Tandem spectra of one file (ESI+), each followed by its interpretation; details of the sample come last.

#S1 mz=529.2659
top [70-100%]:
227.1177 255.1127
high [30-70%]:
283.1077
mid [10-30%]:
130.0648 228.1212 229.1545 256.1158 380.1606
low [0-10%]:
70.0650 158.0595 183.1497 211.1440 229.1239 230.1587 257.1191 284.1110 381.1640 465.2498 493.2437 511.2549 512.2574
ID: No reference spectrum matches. Formula candidates: C30H38N2NaO5+ (score 0.26, explains 94%). Small ions: 130.0648 C9H8N+, 70.0650 C4H8N+. Eluted at 7.2 min.

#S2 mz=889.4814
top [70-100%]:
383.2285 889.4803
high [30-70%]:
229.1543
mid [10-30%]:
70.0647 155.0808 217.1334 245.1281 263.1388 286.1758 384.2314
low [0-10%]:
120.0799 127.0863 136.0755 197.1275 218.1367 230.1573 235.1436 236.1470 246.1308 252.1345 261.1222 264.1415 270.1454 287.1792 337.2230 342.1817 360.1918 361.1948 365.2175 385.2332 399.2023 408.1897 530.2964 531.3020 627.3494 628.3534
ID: [M+H]+ of C46H64N8O10; a weak lead is CCC(C)C(NC(=O)C1CCCN1C(=O)CNC(=O)C1CCCN1C(=O)C(Cc1ccccc1)NC(=O)C1CCCN1C(=O)C(Cc1ccc(O)cc1)NC(=O)C(N)C(C)C)C(=O)O or something close to it. Eluted at 6.7 min.
Peaks:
m/z 70.0647 C4H8N+
m/z 155.0808 C7H11N2O2+
m/z 217.1334 C13H17N2O+
m/z 229.1543 C11H21N2O3+
m/z 235.1436 C13H19N2O2+
m/z 245.1281 C14H17N2O2+
m/z 263.1388 C14H19N2O3+
m/z 337.2230 C17H29N4O3+
m/z 889.4803 C46H65N8O10+ (precursor)
Ranked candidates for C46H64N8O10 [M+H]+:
CCC(C)C(NC(=O)C1CCCN1C(=O)CNC(=O)C1CCCN1C(=O)C(Cc1ccccc1)NC(=O)C1CCCN1C(=O)C(Cc1ccc(O)cc1)NC(=O)C(N)C(C)C)C(=O)O: 38%
something else: 62%

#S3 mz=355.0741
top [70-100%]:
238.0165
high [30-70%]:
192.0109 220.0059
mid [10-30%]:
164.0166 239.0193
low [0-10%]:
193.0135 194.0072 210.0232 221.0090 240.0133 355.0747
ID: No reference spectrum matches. Formula candidates: C12H16N2NaO9+ (score 0.45, explains 95%). Eluted at 6.6 min.

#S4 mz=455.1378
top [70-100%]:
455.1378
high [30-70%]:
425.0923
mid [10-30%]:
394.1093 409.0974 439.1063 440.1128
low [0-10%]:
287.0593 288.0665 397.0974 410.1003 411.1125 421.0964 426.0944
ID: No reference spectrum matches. Formula candidates: C17H27O14+ (score 0.75, explains 87%). If right, neutral C17H26O14, [M+H]+. Assuming C17H27O14+: main product ions: 439.1063 C16H23O14+, 425.0923 C15H21O14+, 421.0964 C16H21O13+, 411.1125 C15H23O13+, 409.0974 C15H21O13+, 397.0974 C14H21O13+, 287.0593 C8H15O11+. Eluted at 6.4 min.

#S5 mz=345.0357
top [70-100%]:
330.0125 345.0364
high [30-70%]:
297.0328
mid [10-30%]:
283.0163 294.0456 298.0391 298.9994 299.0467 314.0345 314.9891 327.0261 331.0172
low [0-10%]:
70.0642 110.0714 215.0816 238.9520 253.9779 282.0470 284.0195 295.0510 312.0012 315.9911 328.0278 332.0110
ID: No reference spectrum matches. Formula candidates: C16H13N2O3S2+ (score 0.21, explains 73%). Precursor loses H2O to 327.0261, CH4S to 297.0328. Eluted at 6.3 min.

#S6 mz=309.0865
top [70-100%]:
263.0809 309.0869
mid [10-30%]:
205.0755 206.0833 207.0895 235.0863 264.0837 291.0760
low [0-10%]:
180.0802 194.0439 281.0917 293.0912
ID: [M+H]+ of C17H12N2O4, probably Flazin, O=C(O)c1cc2c([nH]c3ccccc32)c(-c2ccc(CO)o2)n1. Eluted at 6.4 min.
Peaks:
m/z 180.0802 C13H10N+
m/z 194.0439 C9H8NO4+
m/z 205.0755 C14H9N2+
m/z 206.0833 C14H10N2+•
m/z 235.0863 C15H11N2O+ (C2H2O3 lost)
m/z 263.0809 C16H11N2O2+ (CH2O2 lost)
m/z 281.0917 C16H13N2O3+ (CO lost)
m/z 291.0760 C17H11N2O3+ (H2O lost)
m/z 309.0869 C17H13N2O4+ (precursor)
Ranked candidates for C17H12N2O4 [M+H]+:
Flazin, O=C(O)c1cc2c([nH]c3ccccc32)c(-c2ccc(CO)o2)n1: 80%
something else: 20%

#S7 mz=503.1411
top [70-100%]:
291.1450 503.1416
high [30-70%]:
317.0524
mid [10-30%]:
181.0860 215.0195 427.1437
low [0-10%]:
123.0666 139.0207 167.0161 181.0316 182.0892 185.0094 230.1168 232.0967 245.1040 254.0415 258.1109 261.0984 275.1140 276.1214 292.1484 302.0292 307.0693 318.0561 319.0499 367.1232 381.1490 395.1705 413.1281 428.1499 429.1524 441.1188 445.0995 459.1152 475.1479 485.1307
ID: Ion formula probably C23H27N4O5S2+. This scan alone may not settle the call. Eluted at 6.6 min.
Peaks:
m/z 123.0666 C5H7N4+
m/z 181.0316 C9H9O2S+
m/z 181.0860 C10H13O3+
m/z 291.1450 C14H19N4O3+
m/z 302.0292 C15H12NO2S2+
m/z 503.1416 C23H27N4O5S2+ (precursor)

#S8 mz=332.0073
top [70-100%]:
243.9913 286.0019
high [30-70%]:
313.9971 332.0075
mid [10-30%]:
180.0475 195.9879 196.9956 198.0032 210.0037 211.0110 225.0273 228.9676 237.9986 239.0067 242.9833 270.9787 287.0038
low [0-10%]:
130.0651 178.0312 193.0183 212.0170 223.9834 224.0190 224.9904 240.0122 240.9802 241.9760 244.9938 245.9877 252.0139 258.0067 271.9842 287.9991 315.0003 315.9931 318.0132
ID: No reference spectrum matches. No confident formula. Precursor loses H2O to 313.9971, CH2O2 to 286.0019. Small ions: 130.0651 C9H8N+. Eluted at 6.5 min.

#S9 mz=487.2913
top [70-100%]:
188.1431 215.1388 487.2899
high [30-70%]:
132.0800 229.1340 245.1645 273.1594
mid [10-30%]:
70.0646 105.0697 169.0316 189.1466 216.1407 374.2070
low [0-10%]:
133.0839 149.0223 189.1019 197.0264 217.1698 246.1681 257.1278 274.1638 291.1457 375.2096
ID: C26H39N4O5+; most likely C26H38N4O5 as [M+H]+. No structure assigned. Eluted at 6.7 min.
Peaks:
m/z 70.0646 C4H8N+
m/z 105.0697 C8H9+
m/z 132.0800 C9H10N+
m/z 149.0223 C8H5O3+
m/z 188.1431 C13H18N+
m/z 189.1019 C11H13N2O+
m/z 215.1388 C10H19N2O3+
m/z 217.1698 C14H21N2+
m/z 245.1645 C15H21N2O+
m/z 257.1278 C15H17N2O2+
m/z 273.1594 C16H21N2O2+
m/z 374.2070 C20H28N3O4+
m/z 487.2899 C26H39N4O5+ (precursor)

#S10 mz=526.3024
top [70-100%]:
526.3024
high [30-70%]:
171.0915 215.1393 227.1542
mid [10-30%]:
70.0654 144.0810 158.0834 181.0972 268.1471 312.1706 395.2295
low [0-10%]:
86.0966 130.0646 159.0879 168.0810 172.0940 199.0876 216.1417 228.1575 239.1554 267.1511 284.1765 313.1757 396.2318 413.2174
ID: Ion formula probably C28H40N5O5+. Eluted at 6.5 min.
Peaks:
m/z 70.0654 C4H8N+
m/z 86.0966 C5H12N+
m/z 130.0646 C9H8N+
m/z 144.0810 C10H10N+
m/z 158.0834 C10H10N2+•
m/z 168.0810 C12H10N+
m/z 171.0915 C11H11N2+
m/z 181.0972 C9H13N2O2+
m/z 215.1393 C10H19N2O3+
m/z 227.1542 C15H19N2+
m/z 284.1765 C19H24O2+•
m/z 413.2174 C22H29N4O4+
m/z 526.3024 C28H40N5O5+ (precursor)
Ranked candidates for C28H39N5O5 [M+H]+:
CC(C)CC1NC(C(=O)NCC(=O)N2CCCC2C(=O)NC(C(=O)O)C(C)C)Cc2c[nH]c3cccc1c23 (in silico): 11%
something else: 89%

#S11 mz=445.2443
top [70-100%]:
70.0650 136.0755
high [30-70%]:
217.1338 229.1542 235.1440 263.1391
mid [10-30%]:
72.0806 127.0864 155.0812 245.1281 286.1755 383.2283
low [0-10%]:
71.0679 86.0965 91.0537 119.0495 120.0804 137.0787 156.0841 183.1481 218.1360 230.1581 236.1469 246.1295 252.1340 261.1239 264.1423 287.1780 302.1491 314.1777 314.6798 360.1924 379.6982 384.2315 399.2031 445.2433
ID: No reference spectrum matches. No confident formula. Small ions: 136.0755 C8H10NO+, 127.0864 C6H11N2O+, 120.0804 C8H10N+, 72.0806 C4H10N+, 70.0650 C4H8N+. Eluted at 6.7 min.

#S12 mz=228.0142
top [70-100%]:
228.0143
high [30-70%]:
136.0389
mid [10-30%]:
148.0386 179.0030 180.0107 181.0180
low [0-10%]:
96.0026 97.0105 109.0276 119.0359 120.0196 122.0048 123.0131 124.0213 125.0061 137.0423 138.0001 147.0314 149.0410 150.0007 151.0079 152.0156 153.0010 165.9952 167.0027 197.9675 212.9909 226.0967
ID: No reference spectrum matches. Formula candidates: C9H10NO2S2+ (score 0.88, explains 94%). If right, neutral C9H9NO2S2, [M+H]+. Assuming C9H10NO2S2+: fragment formulas: 180.0107 C8H6NO2S+, 165.9952 C7H4NO2S+, 152.0156 C7H6NOS+, 150.0007 C7H4NOS+, 148.0386 C8H6NO2+, 138.0001 C6H4NOS+, 136.0389 C7H6NO2+, 124.0213 C6H6NS+, 109.0276 C6H5O2+, 97.0105 C5H5S+. Precursor loses CH4S to 180.0107. Eluted at 6.7 min.

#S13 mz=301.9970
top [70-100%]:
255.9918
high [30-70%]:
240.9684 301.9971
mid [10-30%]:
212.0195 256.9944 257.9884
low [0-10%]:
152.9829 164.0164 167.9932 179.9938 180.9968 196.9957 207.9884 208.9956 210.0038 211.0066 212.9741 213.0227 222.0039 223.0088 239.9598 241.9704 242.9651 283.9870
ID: Likely metal adduct ion. Eluted at 6.9 min.

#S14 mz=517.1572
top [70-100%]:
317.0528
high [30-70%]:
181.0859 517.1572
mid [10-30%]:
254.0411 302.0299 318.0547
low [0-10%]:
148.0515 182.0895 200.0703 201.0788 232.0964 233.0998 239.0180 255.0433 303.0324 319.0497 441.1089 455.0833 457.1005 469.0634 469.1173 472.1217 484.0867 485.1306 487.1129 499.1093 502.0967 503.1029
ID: C24H29N4O5S2+; most likely C24H28N4O5S2 as [M+H]+. No structure assigned. Eluted at 7.2 min.
Peaks:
m/z 181.0859 C10H13O3+
m/z 232.0964 C13H14NO3+
m/z 254.0411 C10H12N3OS2+
m/z 302.0299 C15H12NO2S2+
m/z 517.1572 C24H29N4O5S2+ (precursor)

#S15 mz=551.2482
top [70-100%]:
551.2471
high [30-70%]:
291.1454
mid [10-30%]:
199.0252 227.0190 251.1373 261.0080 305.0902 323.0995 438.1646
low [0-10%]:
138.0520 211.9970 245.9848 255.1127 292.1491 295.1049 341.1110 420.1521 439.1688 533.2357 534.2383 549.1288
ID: Ion formula probably C27H36N4NaO7+. This scan alone may not settle the call. Eluted at 7.2 min.
Peaks:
m/z 138.0520 C5H9NNaO2+
m/z 251.1373 C13H19N2O3+
m/z 305.0902 C18H13N2O3+
m/z 420.1521 C21H23N3NaO5+
m/z 533.2357 C27H34N4NaO6+ (H2O lost)
m/z 551.2471 C27H36N4NaO7+ (precursor)

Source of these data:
Organism: Burkholderia
Mass spectrometer: impact
Preparation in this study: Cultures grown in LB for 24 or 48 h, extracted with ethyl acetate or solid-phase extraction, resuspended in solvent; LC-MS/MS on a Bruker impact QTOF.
Sample: medium: LB; time: 48 h; strain: Burkholderia cenocepacia C5424; extract: ethyl acetate
Study: Burkholderia trimethoprim LB
